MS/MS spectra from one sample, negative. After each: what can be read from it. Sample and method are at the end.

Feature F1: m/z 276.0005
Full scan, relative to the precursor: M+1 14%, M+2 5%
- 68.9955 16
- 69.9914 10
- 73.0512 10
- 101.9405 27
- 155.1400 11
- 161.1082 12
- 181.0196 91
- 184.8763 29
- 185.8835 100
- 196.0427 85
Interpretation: Tentative composition C9H10NO5S2-. The call may need more than this one scan. Some main peaks are unassigned, so the spectrum may be mixed. tR 6.5 min. Collision energy 35.

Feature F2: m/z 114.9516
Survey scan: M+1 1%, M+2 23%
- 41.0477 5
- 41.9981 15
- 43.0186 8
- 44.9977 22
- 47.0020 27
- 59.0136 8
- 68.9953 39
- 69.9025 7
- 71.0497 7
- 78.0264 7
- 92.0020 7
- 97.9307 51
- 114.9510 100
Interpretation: Unknown. tR 6.1 min. Collision energy 35.

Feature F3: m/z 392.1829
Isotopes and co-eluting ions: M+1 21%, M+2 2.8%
- 72.0717 5
- 81.0218 6
- 82.0661 11 <C5H8N->
- 96.0086 85 <C4H2NO2->
- 98.0242 66 <C4H4NO2->
- 112.9850 10
- 113.0351 52 <C4H5N2O2->
- 130.0867 100 <C6H12NO2->
- 131.0496 18 <C9H7O->
- 138.0917 40 <C8H12NO->
- 160.9126 8
- 166.0869 6 <C9H12NO2->
- 168.0899 6
- 174.0552 8 <C10H8NO2->
- 179.9727 6
- 188.9069 8
- 200.0708 39 <C12H10NO2->
- 204.0895 8
- 216.1383 27 <C14H18NO->
- 259.1437 10 <C15H19N2O2->
- 260.1282 19 <C15H18NO3->
- 295.1443 7 <C18H19N2O2->
- 322.1527 7
- 343.8597 6
- 357.1440 39 <C19H21N2O5->
- 374.1708 13 <C19H24N3O5->
Interpretation: [M-H]- of C19H27N3O6; a weak lead is Asp-Phe-Ile, CCC(C)C(NC(=O)C(Cc1ccccc1)NC(=O)C(N)CC(=O)O)C(=O)O or something close to it. Class: Polypeptides. (p = 0.52). tR 6.8 min. Collision energy 35.
Possible structures for C19H27N3O6 [M-H]- (probability): Asp-Phe-Leu, CC(C)CC(NC(=O)C(Cc1ccccc1)NC(=O)C(N)CC(=O)O)C(=O)O 0.30; Asp-Phe-Ile, CCC(C)C(NC(=O)C(Cc1ccccc1)NC(=O)C(N)CC(=O)O)C(=O)O 0.18; something else 0.52

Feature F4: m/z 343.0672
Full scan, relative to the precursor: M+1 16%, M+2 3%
- 57.0341 10 <C3H5O->
- 59.0134 33 <C2H3O2->
- 71.0134 24 <C3H3O2->
- 75.0083 16 <C2H3O3->
- 85.0290 62 <C4H5O2->
- 87.0083 9 <C3H3O3->
- 95.0133 23 <C5H3O2->
- 99.0082 25 <C4H3O3->
- 108.0211 36 <C6H4O2-•>
- 111.0082 3
- 113.0238 78 <C5H5O3->
- 113.9547 4
- 115.0028 3
- 117.0187 9 <C4H5O4->
- 123.0444 18 <C7H7O2->
- 124.1359 3
- 129.0188 4 <C5H5O4->
- 132.9172 5
- 152.0108 85 <C7H4O4-•>
- 160.9120 3
- 167.0342 100 <C8H7O4->
- 169.9444 3
- 175.0240 7 <C6H7O6->
- 220.2526 3
- 259.9244 3
Interpretation: [M-H]- of C14H16O10; a weak lead is Vanillic acid glucuronide, COc1cc(C(=O)OC2OC(C(=O)O)C(O)C(O)C2O)ccc1O or something close to it. (p = 0.52). tR 5.4 min. Collision energy 35.
Possible structures for C14H16O10 [M-H]- (probability): Vanillic acid glucuronide, COc1cc(C(=O)OC2OC(C(=O)O)C(O)C(O)C2O)ccc1O 0.08; Vanillic acid 4-O-glucuronide, COc1cc(C(=O)O)ccc1OC1OC(C(=O)O)C(O)C(O)C1O 0.04; something else 0.88

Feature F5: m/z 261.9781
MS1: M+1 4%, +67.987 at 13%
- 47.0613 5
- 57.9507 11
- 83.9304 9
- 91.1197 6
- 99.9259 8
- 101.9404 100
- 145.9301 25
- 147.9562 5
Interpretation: Reads as inorganic or metal-containing ion. (p = 0.80). tR 5.7 min. Collision energy 35.

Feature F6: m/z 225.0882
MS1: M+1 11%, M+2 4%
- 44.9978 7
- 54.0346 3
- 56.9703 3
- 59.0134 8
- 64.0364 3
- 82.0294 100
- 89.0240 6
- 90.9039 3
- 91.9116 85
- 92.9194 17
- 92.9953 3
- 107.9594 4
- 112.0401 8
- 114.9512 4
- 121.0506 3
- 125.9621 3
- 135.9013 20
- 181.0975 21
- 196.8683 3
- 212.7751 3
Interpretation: Tentative composition C10H13N2O4-. The call may need more than this one scan. Some main peaks are unassigned, so the spectrum may be mixed. tR 5.5 min. Collision energy 35.

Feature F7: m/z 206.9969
- 44.9977 77 <CHO2->
- 59.0134 6 <C2H3O2->
- 71.0498 86 <C4H7O->
- 73.0290 11 <C3H5O2->
- 75.0028 62
- 79.9569 100
- 80.9647 49 <HO3S->
- 92.9952 5
- 94.9926 4
- 99.0447 7 <C5H7O2->
- 101.9403 3
- 105.8623 2
- 111.8614 2
- 118.9924 53
- 125.8726 11
- 127.0392 9 <C6H7O3->
- 127.8697 17
- 161.0449 4
- 162.9821 25
- 206.9960 8 <C6H7O6S- (precursor)>
Interpretation: Tentative composition C6H7O6S-. (p = 0.79) The spectrum may be mixed. tR 5.6 min. Collision energy 35.
Possible structures for C6H8O6S [M-H]- (probability): furaneol sulfate, CC1=C(OS(=O)(=O)O)C(=O)C(C)O1 0.16; 4.5-Dimethyl-3-hydroxy-2,5-dihydrofuran-2-one sulfate, CC1=C(OS(=O)(=O)O)C(=O)OC1C 0.04; something else 0.80

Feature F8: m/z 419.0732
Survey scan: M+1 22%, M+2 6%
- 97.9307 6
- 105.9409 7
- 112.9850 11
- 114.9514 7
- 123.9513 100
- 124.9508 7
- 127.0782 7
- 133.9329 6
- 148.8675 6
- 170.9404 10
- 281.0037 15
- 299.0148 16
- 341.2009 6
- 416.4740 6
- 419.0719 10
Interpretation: Reads as inorganic or metal-containing ion. (p = 0.80). tR 6.7 min. Collision energy 35.

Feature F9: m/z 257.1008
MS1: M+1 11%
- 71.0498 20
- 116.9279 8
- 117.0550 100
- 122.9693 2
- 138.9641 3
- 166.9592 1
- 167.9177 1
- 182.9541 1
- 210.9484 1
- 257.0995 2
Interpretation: Unknown. tR 5.7 min. Collision energy 35.

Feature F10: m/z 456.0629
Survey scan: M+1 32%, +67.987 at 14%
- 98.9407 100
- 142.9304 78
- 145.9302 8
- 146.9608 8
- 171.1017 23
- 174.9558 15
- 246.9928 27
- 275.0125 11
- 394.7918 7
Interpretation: Reads as inorganic or metal-containing ion. (p = 0.80). tR 6.7 min. Collision energy 35.

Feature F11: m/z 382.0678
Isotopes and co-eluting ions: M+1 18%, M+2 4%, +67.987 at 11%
- 115.0296 2
- 116.0329 1
- 161.0150 21
- 161.9886 4
- 162.0181 11
- 162.0234 7
- 162.9920 3
- 163.0262 10
- 178.0177 2
- 178.9913 3
- 179.0209 2
- 179.9945 2
- 182.0290 1
- 189.9834 1
- 209.9895 6
- 210.9927 5
- 229.9957 100 <C8H4F2N2O2S-•>
- 230.9987 90
- 231.9915 11
Interpretation: Ion C16H14F2N3O4S-, likely [M-H]- of C16H15F2N3O4S; structure open. Class: Benzimidazoles. (p = 0.87). tR 7.4 min. Collision energy 35.
Possible structures (probability): Pantoprazole, COc1ccnc(CS(=O)c2nc3cc(OC(F)F)ccc3[nH]2)c1OC as [M-H]- 0.30; Cc1cccnc1CS(=O)c1nc2ccc(OC(F)F)cc2[nH]1 as [M+HCOO]- 0.04; something else 0.66

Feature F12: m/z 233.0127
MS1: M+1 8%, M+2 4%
- 44.9978 2
- 52.9401 2
- 59.0134 2
- 60.9342 2
- 79.9569 34
- 80.9649 3
- 92.0262 3
- 96.9595 9 <HO4S->
- 96.9694 2
- 107.0497 6 <C7H7O->
- 109.0288 5 <C6H5O2->
- 120.0211 16 <C7H4O2-•>
- 123.0445 6 <C7H7O2->
- 135.0447 2
- 136.9320 3
- 138.0315 25 <C7H6O3-•>
- 153.0190 4 <C7H5O4->
- 153.0550 100 <C8H9O3->
- 207.0182 2
- 233.0116 5 <C8H9O6S- (precursor)>
Interpretation: [M-H]- of C8H10O6S; a weak lead is vanillyl alcohol 4-sulfate, COc1cc(CO)ccc1OS(=O)(=O)O or something close to it. Class: Organic sulfuric acids and derivatives. (p = 0.51). tR 5.6 min. Collision energy 35.
Possible structures for C8H10O6S [M-H]- (probability): vanillyl alcohol 4-sulfate, COc1cc(CO)ccc1OS(=O)(=O)O 0.38; something else 0.62

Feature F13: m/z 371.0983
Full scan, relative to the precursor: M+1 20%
- 54.9077 12
- 59.0134 58 <C2H3O2->
- 71.0134 29 <C3H3O2->
- 75.0084 18 <C2H3O3->
- 85.0289 57 <C4H5O2->
- 87.0083 19 <C3H3O3->
- 95.0133 23 <C5H3O2->
- 99.0083 29 <C4H3O3->
- 101.9404 73
- 102.9481 14
- 112.9850 36
- 113.0238 100 <C5H5O3->
- 136.0525 21 <C8H8O2-•>
- 145.9300 76
- 146.9604 16
- 172.9363 20
- 175.0236 11 <C6H7O6->
- 195.0654 59 <C10H11O4->
- 234.8713 12
- 325.4012 11
- 338.2001 11
Interpretation: Ion C16H19O10-, likely [M-H]- of C16H20O10; structure open. (p = 0.85). tR 6.2 min. Collision energy 35.

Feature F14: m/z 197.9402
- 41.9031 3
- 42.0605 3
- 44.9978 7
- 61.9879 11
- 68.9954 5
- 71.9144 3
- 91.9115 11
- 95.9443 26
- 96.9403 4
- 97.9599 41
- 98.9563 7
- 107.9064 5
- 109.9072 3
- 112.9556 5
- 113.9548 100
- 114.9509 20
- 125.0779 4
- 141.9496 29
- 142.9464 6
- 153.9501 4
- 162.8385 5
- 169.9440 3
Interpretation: Reads as inorganic or metal-containing ion. (p = 0.80). tR 6.5 min. Collision energy 35.

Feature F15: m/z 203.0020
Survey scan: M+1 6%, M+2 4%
- 44.9978 1
- 75.0048 1
- 79.9569 51
- 91.0217 1
- 108.0211 100 <C6H4O2-•>
- 123.0445 47 <C7H7O2->
- 203.0009 3 <C7H7O5S- (precursor)>
Interpretation: Ion C7H7O5S-, likely [M-H]- of C7H8O5S; structure open. Class: Organic sulfuric acids and derivatives. This scan alone may not settle the call. (p = 0.93). tR 6.6 min. Collision energy 35.
Possible structures for C7H8O5S [M-H]- (probability): 2-Methoxyphenol sulfate, COc1ccccc1OS(=O)(=O)O 0.11; 3-Methoxyphenol sulfate, COc1cccc(OS(=O)(=O)O)c1 0.03; something else 0.86

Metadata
Organism: Homo sapiens
Acquired on: Thermo Orbitrap Fusion Lumos Tribrid
This injection: method: reversed-phase negative; time: day 28 after CAR T infusion; treatment: CD19 CAR T cell therapy; material: bone marrow serum; clinical group: leukemia, short-term responder to CD19 CAR T therapy; sample source: Bone marrow serum
Title: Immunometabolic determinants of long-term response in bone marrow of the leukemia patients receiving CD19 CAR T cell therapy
